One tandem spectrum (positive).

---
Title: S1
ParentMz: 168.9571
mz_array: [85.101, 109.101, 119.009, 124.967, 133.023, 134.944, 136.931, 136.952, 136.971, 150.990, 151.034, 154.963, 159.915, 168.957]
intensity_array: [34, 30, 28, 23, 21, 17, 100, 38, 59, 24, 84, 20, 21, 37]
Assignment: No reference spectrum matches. No formula scored well. Losses from the precursor: CH4O to 136.931, CO2 to 124.967. tR 12.2 min.

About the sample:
Mass spectrometer: 6545 Q-TOF LC/MS
Run type: blank
Dataset: Untargeted metabolomics of mice BALF (treatment of ARDS with EVs) (POS mode 1E4 1E3)
Accession: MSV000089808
